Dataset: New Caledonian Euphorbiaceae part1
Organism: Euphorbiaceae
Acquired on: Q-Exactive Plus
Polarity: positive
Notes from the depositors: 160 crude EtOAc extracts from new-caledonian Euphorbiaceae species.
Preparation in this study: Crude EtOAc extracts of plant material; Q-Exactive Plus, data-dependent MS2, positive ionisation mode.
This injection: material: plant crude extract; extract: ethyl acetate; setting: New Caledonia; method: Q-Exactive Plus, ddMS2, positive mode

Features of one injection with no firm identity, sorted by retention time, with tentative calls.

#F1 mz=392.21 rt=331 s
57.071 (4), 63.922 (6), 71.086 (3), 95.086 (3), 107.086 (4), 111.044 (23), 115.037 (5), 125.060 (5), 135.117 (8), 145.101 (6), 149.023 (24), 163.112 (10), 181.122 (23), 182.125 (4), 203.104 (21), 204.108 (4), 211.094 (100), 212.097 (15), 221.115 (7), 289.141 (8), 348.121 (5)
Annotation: Low-mass fragments fit 145.101 C11H13+, 135.117 C10H15+, 111.044 C6H7O2+. No formula scored well. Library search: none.

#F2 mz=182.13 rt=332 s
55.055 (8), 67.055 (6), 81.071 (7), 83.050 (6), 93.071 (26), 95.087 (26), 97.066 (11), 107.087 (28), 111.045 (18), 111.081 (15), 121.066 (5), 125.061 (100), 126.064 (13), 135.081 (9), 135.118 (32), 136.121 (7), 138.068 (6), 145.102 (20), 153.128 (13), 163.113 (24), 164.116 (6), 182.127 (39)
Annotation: No formula scored well. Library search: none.

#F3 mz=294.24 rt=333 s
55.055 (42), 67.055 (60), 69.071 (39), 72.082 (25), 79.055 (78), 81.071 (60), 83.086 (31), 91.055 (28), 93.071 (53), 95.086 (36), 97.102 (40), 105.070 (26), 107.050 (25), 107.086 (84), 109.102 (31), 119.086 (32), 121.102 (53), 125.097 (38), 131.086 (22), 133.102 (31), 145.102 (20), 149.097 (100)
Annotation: Low-mass fragments fit 97.102 C7H13+, 93.071 C7H9+, 91.055 C7H7+, 83.086 C6H11+, 81.071 C6H9+. No formula scored well. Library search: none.

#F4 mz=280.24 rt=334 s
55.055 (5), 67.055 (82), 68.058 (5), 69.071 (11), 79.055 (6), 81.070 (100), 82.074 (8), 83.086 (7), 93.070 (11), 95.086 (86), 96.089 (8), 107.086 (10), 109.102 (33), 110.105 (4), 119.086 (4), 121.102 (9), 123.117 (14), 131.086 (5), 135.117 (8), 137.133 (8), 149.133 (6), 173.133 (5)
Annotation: Low-mass fragments fit 149.133 C11H17+, 137.133 C10H17+, 135.117 C10H15+, 123.117 C9H15+, 109.102 C8H13+, 107.086 C8H11+, 95.086 C7H11+, 93.070 C7H9+, 83.086 C6H11+, 81.070 C6H9+, 79.055 C6H7+, 69.071 C5H9+, 67.055 C5H7+. No formula scored well. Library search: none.

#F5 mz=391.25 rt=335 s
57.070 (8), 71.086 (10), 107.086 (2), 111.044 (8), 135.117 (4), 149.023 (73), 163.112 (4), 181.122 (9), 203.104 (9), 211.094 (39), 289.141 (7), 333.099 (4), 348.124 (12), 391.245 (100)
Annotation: Low-mass fragments fit 163.112 C11H15O+, 135.117 C10H15+, 111.044 C6H7O2+, 71.086 C5H11+, 57.070 C4H9+. No formula scored well. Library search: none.

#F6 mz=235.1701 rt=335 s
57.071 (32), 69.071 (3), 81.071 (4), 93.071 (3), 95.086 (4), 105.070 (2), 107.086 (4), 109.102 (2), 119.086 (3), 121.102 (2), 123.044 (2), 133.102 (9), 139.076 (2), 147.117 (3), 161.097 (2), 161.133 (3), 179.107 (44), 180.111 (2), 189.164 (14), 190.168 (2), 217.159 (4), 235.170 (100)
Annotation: Low-mass fragments fit 161.133 C12H17+, 147.117 C11H15+, 133.102 C10H13+, 119.086 C9H11+, 107.086 C8H11+, 105.070 C8H9+, 95.086 C7H11+, 93.071 C7H9+. No formula scored well. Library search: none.

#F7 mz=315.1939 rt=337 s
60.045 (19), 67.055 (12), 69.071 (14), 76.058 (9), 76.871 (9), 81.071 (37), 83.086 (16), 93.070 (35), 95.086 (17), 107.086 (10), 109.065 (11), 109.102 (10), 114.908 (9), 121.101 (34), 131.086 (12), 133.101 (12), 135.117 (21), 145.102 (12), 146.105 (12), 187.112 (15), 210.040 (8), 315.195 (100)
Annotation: Low-mass fragments fit 145.102 C11H13+, 135.117 C10H15+, 133.101 C10H13+, 131.086 C10H11+, 109.102 C8H13+, 109.065 C7H9O+, 107.086 C8H11+, 95.086 C7H11+, 93.070 C7H9+, 83.086 C6H11+, 69.071 C5H9+. No formula scored well. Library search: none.

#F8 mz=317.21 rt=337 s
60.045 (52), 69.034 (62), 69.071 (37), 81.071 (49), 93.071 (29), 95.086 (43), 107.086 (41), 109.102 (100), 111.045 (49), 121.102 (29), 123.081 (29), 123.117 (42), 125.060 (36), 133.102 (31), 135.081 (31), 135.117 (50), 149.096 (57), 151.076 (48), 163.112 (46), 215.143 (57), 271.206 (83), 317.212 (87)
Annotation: Low-mass fragments fit 163.112 C11H15O+, 151.076 C9H11O2+, 149.096 C10H13O+, 135.117 C10H15+, 135.081 C9H11O+, 133.102 C10H13+, 125.060 C7H9O2+, 123.117 C9H15+, 123.081 C8H11O+, 111.045 C6H7O2+, 109.102 C8H13+, 95.086 C7H11+, 93.071 C7H9+, 81.071 C6H9+, 69.071 C5H9+. No formula scored well. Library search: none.

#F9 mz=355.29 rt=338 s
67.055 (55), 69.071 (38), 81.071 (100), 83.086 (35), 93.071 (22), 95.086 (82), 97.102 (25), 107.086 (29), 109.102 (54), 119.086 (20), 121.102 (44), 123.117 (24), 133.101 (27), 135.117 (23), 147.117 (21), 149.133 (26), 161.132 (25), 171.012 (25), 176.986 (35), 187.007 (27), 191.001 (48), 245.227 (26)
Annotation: Low-mass fragments fit 149.133 C11H17+, 147.117 C11H15+, 135.117 C10H15+, 133.101 C10H13+, 123.117 C9H15+, 119.086 C9H11+, 109.102 C8H13+, 107.086 C8H11+, 97.102 C7H13+, 95.086 C7H11+, 93.071 C7H9+, 83.086 C6H11+, 81.071 C6H9+. No formula scored well. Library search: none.

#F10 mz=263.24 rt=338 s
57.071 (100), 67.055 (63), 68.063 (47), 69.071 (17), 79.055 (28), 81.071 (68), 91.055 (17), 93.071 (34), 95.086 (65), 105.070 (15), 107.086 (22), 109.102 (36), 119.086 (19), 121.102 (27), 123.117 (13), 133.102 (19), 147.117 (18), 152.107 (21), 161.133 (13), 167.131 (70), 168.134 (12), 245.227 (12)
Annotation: No formula scored well. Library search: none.

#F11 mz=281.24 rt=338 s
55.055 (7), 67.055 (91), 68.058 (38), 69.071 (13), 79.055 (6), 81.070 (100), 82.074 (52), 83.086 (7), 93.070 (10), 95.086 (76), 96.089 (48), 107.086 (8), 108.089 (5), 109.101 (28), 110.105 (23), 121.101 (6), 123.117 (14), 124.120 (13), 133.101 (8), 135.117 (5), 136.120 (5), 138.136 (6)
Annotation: Low-mass fragments fit 81.070 C6H9+, 79.055 C6H7+, 69.071 C5H9+, 67.055 C5H7+. No formula scored well. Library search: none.

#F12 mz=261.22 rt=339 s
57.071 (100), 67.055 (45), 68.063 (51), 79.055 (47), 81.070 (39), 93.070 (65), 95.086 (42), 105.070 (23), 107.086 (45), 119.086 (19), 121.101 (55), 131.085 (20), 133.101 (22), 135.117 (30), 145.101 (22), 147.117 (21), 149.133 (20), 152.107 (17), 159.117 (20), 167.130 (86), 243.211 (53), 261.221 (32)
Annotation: Low-mass fragments fit 159.117 C12H15+, 149.133 C11H17+, 147.117 C11H15+, 145.101 C11H13+, 135.117 C10H15+, 133.101 C10H13+, 131.085 C10H11+, 119.086 C9H11+, 107.086 C8H11+, 105.070 C8H9+, 95.086 C7H11+, 93.070 C7H9+, 81.070 C6H9+, 79.055 C6H7+, 67.055 C5H7+. No formula scored well. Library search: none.

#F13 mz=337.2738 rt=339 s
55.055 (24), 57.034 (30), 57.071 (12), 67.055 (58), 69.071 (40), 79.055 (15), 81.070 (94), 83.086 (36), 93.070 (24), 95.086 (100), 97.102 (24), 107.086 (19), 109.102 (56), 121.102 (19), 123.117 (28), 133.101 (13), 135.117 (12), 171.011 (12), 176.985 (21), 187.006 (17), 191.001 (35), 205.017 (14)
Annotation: Low-mass fragments fit 135.117 C10H15+, 133.101 C10H13+, 123.117 C9H15+, 109.102 C8H13+, 107.086 C8H11+, 97.102 C7H13+, 95.086 C7H11+, 93.070 C7H9+, 83.086 C6H11+, 81.070 C6H9+, 79.055 C6H7+, 69.071 C5H9+, 67.055 C5H7+. No formula scored well. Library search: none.

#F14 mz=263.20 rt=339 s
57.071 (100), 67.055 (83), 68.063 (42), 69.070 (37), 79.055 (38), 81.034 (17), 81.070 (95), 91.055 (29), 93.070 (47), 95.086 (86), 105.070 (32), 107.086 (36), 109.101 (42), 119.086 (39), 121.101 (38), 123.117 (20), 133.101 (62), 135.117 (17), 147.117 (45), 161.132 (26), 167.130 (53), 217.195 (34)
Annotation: Low-mass fragments fit 161.132 C12H17+, 147.117 C11H15+, 135.117 C10H15+, 133.101 C10H13+, 123.117 C9H15+, 119.086 C9H11+, 109.101 C8H13+, 107.086 C8H11+, 105.070 C8H9+, 95.086 C7H11+, 93.070 C7H9+, 91.055 C7H7+, 81.070 C6H9+, 81.034 C5H5O+, 79.055 C6H7+, 69.070 C5H9+, 67.055 C5H7+. No formula scored well. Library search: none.

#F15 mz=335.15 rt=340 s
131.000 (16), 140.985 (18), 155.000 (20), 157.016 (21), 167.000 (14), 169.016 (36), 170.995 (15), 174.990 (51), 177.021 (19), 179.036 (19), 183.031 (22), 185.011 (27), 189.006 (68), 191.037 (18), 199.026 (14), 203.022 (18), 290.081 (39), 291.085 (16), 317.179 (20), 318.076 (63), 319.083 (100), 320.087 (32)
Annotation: Probably not a sample metabolite as such: nickel adduct ion, NiC16H27N3O+. Confidence 0.84.

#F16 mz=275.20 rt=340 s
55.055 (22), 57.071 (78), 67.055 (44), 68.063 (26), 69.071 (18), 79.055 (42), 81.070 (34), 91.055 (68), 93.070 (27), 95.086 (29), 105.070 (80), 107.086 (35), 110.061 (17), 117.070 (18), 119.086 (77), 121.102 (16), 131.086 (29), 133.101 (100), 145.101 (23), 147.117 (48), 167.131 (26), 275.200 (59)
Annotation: Low-mass fragments fit 147.117 C11H15+, 145.101 C11H13+, 133.101 C10H13+, 131.086 C10H11+, 119.086 C9H11+, 117.070 C9H9+, 107.086 C8H11+, 105.070 C8H9+, 95.086 C7H11+, 93.070 C7H9+, 91.055 C7H7+, 81.070 C6H9+, 79.055 C6H7+, 69.071 C5H9+. No formula scored well. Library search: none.

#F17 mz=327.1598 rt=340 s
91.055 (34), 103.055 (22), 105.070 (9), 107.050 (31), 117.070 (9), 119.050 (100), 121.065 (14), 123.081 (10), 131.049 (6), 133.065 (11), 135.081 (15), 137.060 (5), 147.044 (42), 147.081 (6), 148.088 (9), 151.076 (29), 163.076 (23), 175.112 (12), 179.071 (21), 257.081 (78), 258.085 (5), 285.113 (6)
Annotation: Low-mass fragments fit 135.081 C9H11O+, 123.081 C8H11O+, 121.065 C8H9O+, 117.070 C9H9+, 107.050 C7H7O+, 105.070 C8H9+, 103.055 C8H7+, 91.055 C7H7+. No formula scored well. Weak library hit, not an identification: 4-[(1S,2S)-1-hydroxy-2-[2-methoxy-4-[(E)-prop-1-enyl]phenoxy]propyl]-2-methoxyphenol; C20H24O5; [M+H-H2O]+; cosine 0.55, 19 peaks.

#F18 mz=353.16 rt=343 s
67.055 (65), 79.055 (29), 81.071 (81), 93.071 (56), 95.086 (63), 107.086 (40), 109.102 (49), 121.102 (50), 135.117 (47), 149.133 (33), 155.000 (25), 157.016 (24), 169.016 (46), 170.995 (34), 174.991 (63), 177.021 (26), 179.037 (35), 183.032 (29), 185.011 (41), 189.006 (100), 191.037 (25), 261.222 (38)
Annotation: Low-mass fragments fit 149.133 C11H17+, 135.117 C10H15+, 109.102 C8H13+, 107.086 C8H11+, 95.086 C7H11+, 93.071 C7H9+, 81.071 C6H9+, 79.055 C6H7+. No formula scored well. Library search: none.

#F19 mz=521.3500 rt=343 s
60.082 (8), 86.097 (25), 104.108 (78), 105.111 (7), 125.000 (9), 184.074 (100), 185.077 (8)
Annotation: Low-mass fragments fit 104.108 C5H14NO+, 86.097 C5H12N+. No formula scored well. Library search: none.

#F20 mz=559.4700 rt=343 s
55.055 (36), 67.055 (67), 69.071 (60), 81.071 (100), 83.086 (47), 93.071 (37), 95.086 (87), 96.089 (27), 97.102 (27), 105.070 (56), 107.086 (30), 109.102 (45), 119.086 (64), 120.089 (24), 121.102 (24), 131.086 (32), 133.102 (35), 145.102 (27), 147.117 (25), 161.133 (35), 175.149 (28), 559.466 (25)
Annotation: Low-mass fragments fit 161.133 C12H17+, 147.117 C11H15+, 145.102 C11H13+, 133.102 C10H13+, 131.086 C10H11+, 119.086 C9H11+, 109.102 C8H13+, 107.086 C8H11+, 105.070 C8H9+, 97.102 C7H13+, 95.086 C7H11+, 93.071 C7H9+, 83.086 C6H11+, 81.071 C6H9+. No formula scored well. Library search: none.

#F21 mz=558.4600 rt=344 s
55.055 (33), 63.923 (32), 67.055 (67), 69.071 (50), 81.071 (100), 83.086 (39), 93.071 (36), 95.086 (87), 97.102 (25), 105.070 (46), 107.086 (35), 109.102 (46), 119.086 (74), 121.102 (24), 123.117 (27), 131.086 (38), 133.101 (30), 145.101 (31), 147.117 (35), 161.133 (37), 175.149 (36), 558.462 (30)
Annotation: Composition C36H61O4+; not identified further. The selected precursor is its M+1 isotope peak. Confidence 0.95.

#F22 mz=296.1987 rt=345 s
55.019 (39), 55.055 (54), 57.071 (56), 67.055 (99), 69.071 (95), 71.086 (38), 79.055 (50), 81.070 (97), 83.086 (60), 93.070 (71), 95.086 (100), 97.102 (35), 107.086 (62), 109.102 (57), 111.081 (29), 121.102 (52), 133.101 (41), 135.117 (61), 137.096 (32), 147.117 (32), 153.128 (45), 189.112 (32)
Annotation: Low-mass fragments fit 153.128 C10H17O+, 147.117 C11H15+, 137.096 C9H13O+, 135.117 C10H15+, 133.101 C10H13+, 111.081 C7H11O+, 109.102 C8H13+, 107.086 C8H11+, 97.102 C7H13+, 95.086 C7H11+, 93.070 C7H9+, 83.086 C6H11+, 81.070 C6H9+, 79.055 C6H7+, 71.086 C5H11+, 69.071 C5H9+. No formula scored well. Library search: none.
